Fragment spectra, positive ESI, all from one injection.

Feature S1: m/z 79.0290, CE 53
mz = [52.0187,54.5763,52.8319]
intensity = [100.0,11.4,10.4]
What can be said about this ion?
Ion C4H3N2+, likely [M+H]+ of C4H2N2; structure open. A better scan would help confirm this. Confidence 0.71. It comes off at 31.8 min.
Fragment ions: 52.0187 = C3H2N+ (loss of HCN)

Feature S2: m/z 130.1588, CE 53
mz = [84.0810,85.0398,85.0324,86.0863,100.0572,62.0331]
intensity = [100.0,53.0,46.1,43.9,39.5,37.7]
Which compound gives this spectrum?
Best ion formula, uncertain: C8H20N+. Much of the strong signal is not assigned to this ion. The spectrum may be mixed. It comes off at 31.8 min.

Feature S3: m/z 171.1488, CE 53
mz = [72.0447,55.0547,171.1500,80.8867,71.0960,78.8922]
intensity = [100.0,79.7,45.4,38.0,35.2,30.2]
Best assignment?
Ion C9H19N2O+, likely [M+H]+ of C9H18N2O; structure open. Confidence 0.83. It comes off at 31.8 min.
Chance of each structure for C9H18N2O [M+H]+: 3-Cyclohexyl-1,1-dimethylurea, CN(C)C(=O)NC1CCCCC1 0.25; 1,1-dimethyl-3-[(1-methylcyclobutyl)methyl]urea, CN(C)C(=O)NCC1(C)CCC1 0.04; other 0.71
Fragment ions: 171.1500 = C9H19N2O+ (precursor); 72.0447 = C3H6NO+ (loss of C6H13N); 55.0547 = C4H7+

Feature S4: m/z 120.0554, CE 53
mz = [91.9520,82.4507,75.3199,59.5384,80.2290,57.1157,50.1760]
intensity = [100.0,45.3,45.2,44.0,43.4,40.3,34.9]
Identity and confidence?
Best ion formula, uncertain: C6H6N3+. A better scan would help confirm this. Much of the strong signal is not assigned to this ion. It comes off at 31.8 min.

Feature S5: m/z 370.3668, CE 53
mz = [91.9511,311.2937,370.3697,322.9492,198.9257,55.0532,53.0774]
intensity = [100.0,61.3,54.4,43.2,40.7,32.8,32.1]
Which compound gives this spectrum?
Ion formula C23H48NO2+; adduct and structure open. A better scan would help confirm this. Much of the strong signal is not assigned to this ion. It comes off at 31.8 min.

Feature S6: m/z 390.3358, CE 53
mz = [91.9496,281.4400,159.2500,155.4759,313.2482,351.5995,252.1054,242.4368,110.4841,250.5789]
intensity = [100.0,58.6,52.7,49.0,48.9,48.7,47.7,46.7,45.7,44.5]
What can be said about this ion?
Best ion formula, uncertain: C25H44NO2+. A better scan would help confirm this. Much of the strong signal is not assigned to this ion. It comes off at 31.8 min.

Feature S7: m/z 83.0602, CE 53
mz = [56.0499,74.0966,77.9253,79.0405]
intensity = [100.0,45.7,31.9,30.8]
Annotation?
Ion C4H7N2+, likely [M+H]+ of C4H6N2; structure open. Much of the strong signal is not assigned to this ion. It comes off at 31.8 min.

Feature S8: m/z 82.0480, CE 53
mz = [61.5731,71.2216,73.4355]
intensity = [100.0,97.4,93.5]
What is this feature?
Ion formula C4H5N2+; adduct and structure open. What was isolated is the M+1 isotope of that ion. It comes off at 31.8 min.

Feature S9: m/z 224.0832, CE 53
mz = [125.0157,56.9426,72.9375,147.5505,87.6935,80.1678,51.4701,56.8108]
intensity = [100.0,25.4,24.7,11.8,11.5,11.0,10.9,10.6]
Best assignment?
Ion formula C12H15ClNO+; adduct and structure open. Much of the strong signal is not assigned to this ion. It comes off at 31.8 min.

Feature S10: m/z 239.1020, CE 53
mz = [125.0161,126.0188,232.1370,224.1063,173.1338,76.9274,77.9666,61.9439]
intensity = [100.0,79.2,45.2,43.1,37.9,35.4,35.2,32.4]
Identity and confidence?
Best ion formula, uncertain: C11H15N2O4+. A better scan would help confirm this. Much of the strong signal is not assigned to this ion. It comes off at 31.8 min.

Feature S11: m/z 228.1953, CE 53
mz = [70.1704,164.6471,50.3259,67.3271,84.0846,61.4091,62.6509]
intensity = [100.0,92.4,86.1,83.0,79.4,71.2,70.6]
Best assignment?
Ion formula C13H26NO2+; adduct and structure open. A better scan would help confirm this. Much of the strong signal is not assigned to this ion. It comes off at 31.8 min.

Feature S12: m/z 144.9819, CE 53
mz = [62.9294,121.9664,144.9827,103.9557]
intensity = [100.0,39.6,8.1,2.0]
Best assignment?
Likely inorganic or metal-containing ion. Confidence 0.80. It comes off at 31.9 min.

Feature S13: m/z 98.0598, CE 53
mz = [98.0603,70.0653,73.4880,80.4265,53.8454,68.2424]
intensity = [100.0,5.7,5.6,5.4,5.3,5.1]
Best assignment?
Ion formula C5H8NO+; adduct and structure open. A better scan would help confirm this. It comes off at 31.9 min.

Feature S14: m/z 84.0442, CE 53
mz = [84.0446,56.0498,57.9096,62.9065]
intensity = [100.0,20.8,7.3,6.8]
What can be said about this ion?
Ion C4H6NO+, likely [M+H]+ of C4H5NO; structure open. Confidence 0.79. The spectrum may be mixed. It comes off at 31.9 min.
Chance of each structure for C4H5NO [M+H]+: allyl isocyanate, C=CCN=C=O 0.06; 3-methylideneazetidin-2-one, C=C1CNC1=O 0.04; other 0.90
Fragment ions: 84.0446 = C4H6NO+ (precursor); 56.0498 = C3H6N+ (loss of CO)

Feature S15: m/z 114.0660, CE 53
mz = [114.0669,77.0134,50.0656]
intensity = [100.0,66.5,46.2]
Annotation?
Best ion formula, uncertain: C4H8N3O+. A better scan would help confirm this. It comes off at 31.9 min.

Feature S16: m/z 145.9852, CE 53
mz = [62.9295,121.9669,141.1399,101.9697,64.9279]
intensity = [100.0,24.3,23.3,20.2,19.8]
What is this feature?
Likely inorganic or metal-containing ion. Confidence 0.65. It comes off at 31.9 min.

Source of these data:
Species: Rattus norvegicus
Mass spectrometer: Thermo Q Exactive Orbitrap
Sample: health: chronic social isolation (depression model); treatment: fluoxetine; time: 3 weeks treatment; dose: 15 mg/kg/day; material: serum; chromatography: HILIC; SeQuant ZIC-HILIC (150 x 2.1mm,5um)
Dataset: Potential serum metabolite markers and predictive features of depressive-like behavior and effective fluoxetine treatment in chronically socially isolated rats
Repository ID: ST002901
